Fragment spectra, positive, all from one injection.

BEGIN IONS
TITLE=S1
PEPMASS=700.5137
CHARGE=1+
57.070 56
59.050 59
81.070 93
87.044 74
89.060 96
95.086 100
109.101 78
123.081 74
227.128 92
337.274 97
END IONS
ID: Low-mass fragments fit 109.101 C8H13+, 95.086 C7H11+, 89.060 C4H9O2+, 87.044 C4H7O2+, 81.070 C6H9+, 59.050 C3H7O+, 57.070 C4H9+. No formula scored well. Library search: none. Retention time: 5.9 min.

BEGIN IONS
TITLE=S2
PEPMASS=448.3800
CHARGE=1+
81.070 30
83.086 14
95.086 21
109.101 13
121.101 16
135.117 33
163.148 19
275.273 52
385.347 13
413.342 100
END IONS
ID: Best ion formula, uncertain: C28H50NO3+. Retention time: 5.9 min.
Peak assignments: 81.070 C6H9+ | 83.086 C6H11+ | 95.086 C7H11+ | 109.101 C8H13+ | 135.117 C10H15+ | 163.148 C12H19+ | 275.273 C20H35+ | 385.347 C27H45O+ loss of CH5NO2 | 413.342 C28H45O2+ loss of H2O + NH3

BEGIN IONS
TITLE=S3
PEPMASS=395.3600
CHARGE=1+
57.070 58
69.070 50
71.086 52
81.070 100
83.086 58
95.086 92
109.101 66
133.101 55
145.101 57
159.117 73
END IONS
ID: Low-mass fragments fit 159.117 C12H15+, 145.101 C11H13+, 109.101 C8H13+, 95.086 C7H11+, 83.086 C6H11+, 81.070 C6H9+, 71.086 C5H11+, 69.070 C5H9+, 57.070 C4H9+. No formula scored well. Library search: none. Retention time: 6.0 min.

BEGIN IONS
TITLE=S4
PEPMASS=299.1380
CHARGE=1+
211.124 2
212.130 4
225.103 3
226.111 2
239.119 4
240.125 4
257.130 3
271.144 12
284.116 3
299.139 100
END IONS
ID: Best ion formula, uncertain: C17H19N2O3+. This scan alone may not settle the call. Retention time: 6.0 min.
Peak assignments: 211.124 C14H15N2+ loss of C3H4O3 | 212.130 C14H16N2+• | 225.103 C14H13N2O+ loss of C3H6O2 | 226.111 C14H14N2O+• | 239.119 C15H15N2O+ loss of C2H4O2 | 240.125 C15H16N2O+• | 257.130 C15H17N2O2+ loss of C2H2O | 271.144 C16H19N2O2+ loss of CO | 284.116 C16H16N2O3+• | 299.139 precursor

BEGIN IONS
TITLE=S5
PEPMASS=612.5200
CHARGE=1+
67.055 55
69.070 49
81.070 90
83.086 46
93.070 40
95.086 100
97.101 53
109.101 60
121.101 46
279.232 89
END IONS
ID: Best ion formula, uncertain: C36H70NO6+. Retention time: 6.0 min.
Peak assignments: 67.055 C5H7+ | 69.070 C5H9+ | 81.070 C6H9+ | 83.086 C6H11+ | 93.070 C7H9+ | 95.086 C7H11+ | 97.101 C7H13+ | 109.101 C8H13+ | 279.232 C18H31O2+

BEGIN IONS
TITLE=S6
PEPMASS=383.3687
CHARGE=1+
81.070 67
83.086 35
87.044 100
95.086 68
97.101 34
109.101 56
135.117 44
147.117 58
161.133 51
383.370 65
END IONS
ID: Low-mass fragments fit 161.133 C12H17+, 147.117 C11H15+, 135.117 C10H15+, 109.101 C8H13+, 97.101 C7H13+, 95.086 C7H11+, 87.044 C4H7O2+, 83.086 C6H11+, 81.070 C6H9+. No formula scored well. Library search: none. Retention time: 6.1 min.

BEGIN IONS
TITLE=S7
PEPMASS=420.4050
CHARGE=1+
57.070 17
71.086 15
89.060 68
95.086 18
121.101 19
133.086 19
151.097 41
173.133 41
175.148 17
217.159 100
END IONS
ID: Likely formula C24H50O4 ([M+NH4]+, ion C24H54NO4+). Likely class: Organooxygen compounds. Retention time: 6.3 min.
Possible structures for C24H50O4 [M+NH4]+ (probability): 0.43 2-[2-(2-octadecoxyethoxy)ethoxy]ethanol, CCCCCCCCCCCCCCCCCCOCCOCCOCCO | 0.57 something else
Peak assignments: 57.070 C4H9+ | 71.086 C5H11+ | 95.086 C7H11+ | 151.097 C6H15O4+ | 175.148 C13H19+

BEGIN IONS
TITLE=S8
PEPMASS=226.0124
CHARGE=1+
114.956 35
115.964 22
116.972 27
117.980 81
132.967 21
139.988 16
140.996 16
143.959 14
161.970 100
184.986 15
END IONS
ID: Likely inorganic or metal-containing ion. Retention time: 6.5 min.

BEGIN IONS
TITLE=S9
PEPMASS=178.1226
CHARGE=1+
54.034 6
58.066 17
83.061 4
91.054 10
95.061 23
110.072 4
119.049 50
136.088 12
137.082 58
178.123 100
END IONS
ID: The ion is C11H16NO+. Retention time: 6.8 min.
Possible structures for C11H16NO [M]+ (probability): 0.05 (2-formylphenyl)methyl-trimethylazanium, C[N+](C)(C)Cc1ccccc1C=O | 0.05 (4-formylphenyl)methyl-trimethylazanium, C[N+](C)(C)Cc1ccc(C=O)cc1 | 0.90 something else
Peak assignments: 54.034 C3H4N+ | 58.066 C3H8N+ | 91.054 C7H7+ loss of C4H9NO | 119.049 C8H7O+ loss of C3H9N | 136.088 C9H12O+• | 178.123 precursor

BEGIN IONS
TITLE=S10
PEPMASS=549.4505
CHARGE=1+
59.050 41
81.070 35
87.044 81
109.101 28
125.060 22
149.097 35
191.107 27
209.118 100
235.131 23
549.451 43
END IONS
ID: Tentative formulas, best first: C34H61O5+ (92% of fragment height). Under C34H61O5+: fragments: 209.118 C12H17O3+, 191.107 C12H15O2+, 149.097 C10H13O+, 125.060 C7H9O2+, 109.101 C8H13+, 87.044 C4H7O2+, 81.070 C6H9+, 59.050 C3H7O+. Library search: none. Retention time: 6.9 min.

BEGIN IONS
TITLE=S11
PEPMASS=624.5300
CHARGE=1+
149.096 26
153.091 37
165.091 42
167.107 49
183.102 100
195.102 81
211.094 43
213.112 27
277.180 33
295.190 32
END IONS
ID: No formula scored well. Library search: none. Retention time: 6.9 min.

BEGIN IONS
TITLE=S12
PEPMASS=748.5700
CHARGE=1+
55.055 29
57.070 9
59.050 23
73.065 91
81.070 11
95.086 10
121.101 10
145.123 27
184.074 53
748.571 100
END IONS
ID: Low-mass fragments fit 145.123 C8H17O2+, 95.086 C7H11+, 81.070 C6H9+, 73.065 C4H9O+, 59.050 C3H7O+, 57.070 C4H9+, 55.055 C4H7+. Tentative formulas, best first: C44H78NO8+ (89% of fragment height). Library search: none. Retention time: 6.9 min.

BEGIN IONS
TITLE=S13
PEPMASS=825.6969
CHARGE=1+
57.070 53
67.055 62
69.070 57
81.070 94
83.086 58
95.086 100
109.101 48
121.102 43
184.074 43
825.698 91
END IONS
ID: Low-mass fragments fit 109.101 C8H13+, 95.086 C7H11+, 83.086 C6H11+, 81.070 C6H9+, 69.070 C5H9+, 67.055 C5H7+, 57.070 C4H9+. No formula scored well. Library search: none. Retention time: 7.4 min.

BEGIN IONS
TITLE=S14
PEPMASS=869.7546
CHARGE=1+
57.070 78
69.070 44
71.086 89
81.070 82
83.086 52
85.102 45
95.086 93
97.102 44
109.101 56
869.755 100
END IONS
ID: Best ion formula, uncertain: C56H101O6+. Retention time: 7.4 min.
Peak assignments: 57.070 C4H9+ | 69.070 C5H9+ | 71.086 C5H11+ | 81.070 C6H9+ | 83.086 C6H11+ | 85.102 C6H13+ | 95.086 C7H11+ | 97.102 C7H13+ | 109.101 C8H13+ | 869.755 precursor

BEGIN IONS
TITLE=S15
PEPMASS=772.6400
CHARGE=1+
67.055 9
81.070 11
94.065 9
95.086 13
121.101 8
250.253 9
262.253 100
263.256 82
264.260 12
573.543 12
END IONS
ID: Low-mass fragments fit 95.086 C7H11+, 94.065 C6H8N+, 81.070 C6H9+, 67.055 C5H7+. No formula scored well. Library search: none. Retention time: 7.4 min.

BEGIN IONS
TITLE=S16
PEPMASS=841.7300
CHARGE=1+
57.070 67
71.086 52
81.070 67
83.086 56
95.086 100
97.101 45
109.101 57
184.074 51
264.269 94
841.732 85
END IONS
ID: Low-mass fragments fit 109.101 C8H13+, 97.101 C7H13+, 95.086 C7H11+, 83.086 C6H11+, 81.070 C6H9+, 71.086 C5H11+, 57.070 C4H9+. No formula scored well. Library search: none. Retention time: 7.5 min.

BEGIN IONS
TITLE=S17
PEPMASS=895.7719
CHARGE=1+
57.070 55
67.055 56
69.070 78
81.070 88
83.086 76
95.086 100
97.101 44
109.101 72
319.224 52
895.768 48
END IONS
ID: Best ion formula, uncertain: C56H104NaO6+. Retention time: 7.5 min.
Peak assignments: 57.070 C4H9+ | 67.055 C5H7+ | 69.070 C5H9+ | 81.070 C6H9+ | 83.086 C6H11+ | 95.086 C7H11+ | 97.101 C7H13+ | 109.101 C8H13+ | 319.224 C18H32NaO3+ | 895.768 precursor

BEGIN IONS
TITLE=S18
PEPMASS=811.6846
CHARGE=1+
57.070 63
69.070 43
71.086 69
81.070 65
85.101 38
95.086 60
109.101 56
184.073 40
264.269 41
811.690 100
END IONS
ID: Low-mass fragments fit 109.101 C8H13+, 95.086 C7H11+, 85.101 C6H13+, 81.070 C6H9+, 71.086 C5H11+, 69.070 C5H9+, 57.070 C4H9+. No formula scored well. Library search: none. Retention time: 7.5 min.

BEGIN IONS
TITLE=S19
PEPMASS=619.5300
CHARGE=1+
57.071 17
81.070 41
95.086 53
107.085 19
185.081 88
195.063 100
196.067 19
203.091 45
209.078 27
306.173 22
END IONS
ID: Low-mass fragments fit 107.085 C8H11+, 95.086 C7H11+, 81.070 C6H9+, 57.071 C4H9+. No formula scored well. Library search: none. Retention time: 7.5 min.

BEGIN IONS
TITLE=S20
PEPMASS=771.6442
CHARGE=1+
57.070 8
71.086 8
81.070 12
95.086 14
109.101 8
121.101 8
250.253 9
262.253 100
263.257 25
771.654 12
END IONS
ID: Likely formula C44H83NO8 ([M+NH4]+, ion C44H87N2O8+). Retention time: 7.5 min.
Peak assignments: 57.070 C4H9+ | 71.086 C5H11+ | 81.070 C6H9+ | 95.086 C7H11+ | 109.101 C8H13+ | 250.253 C17H32N+ | 262.253 C18H32N+ | 771.654 precursor

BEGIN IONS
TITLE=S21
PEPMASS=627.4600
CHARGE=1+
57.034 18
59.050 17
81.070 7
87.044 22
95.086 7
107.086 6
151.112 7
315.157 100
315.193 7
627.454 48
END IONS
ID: Low-mass fragments fit 107.086 C8H11+, 95.086 C7H11+, 87.044 C4H7O2+, 81.070 C6H9+, 59.050 C3H7O+, 57.034 C3H5O+. Tentative formulas, best first: C37H64NaO6+ (83% of fragment height); C34H63N2O8+ (80% of fragment height). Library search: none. Retention time: 7.5 min.

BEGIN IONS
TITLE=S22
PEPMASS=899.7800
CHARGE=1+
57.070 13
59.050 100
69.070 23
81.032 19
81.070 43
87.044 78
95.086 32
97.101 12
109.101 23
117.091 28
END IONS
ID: Low-mass fragments fit 109.101 C8H13+, 97.101 C7H13+, 95.086 C7H11+, 87.044 C4H7O2+, 81.070 C6H9+, 69.070 C5H9+, 59.050 C3H7O+, 57.070 C4H9+. No formula scored well. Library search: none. Retention time: 7.5 min.

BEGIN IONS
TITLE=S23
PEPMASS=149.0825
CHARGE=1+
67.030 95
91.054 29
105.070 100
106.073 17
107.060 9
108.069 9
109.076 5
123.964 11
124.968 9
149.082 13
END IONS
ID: The ion is C7H9N4+. Retention time: 7.6 min.

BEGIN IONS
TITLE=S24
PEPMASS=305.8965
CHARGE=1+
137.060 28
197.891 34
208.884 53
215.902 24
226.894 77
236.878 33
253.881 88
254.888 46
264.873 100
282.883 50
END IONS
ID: Likely inorganic or metal-containing ion. Retention time: 7.9 min.

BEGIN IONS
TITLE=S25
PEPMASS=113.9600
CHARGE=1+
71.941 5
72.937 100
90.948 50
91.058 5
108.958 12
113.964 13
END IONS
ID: Likely inorganic or metal-containing ion. This scan alone may not settle the call. Retention time: 9.0 min.

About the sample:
Organism or sample type: Homo sapiens
Mass spectrometer: Q Exactive
Sample: extract: ethanol-water (9:1); method: C18 positive ESI, Q Exactive; clinical group: healthy; material: vagina
Project: Amerindians UrbanizationGradient
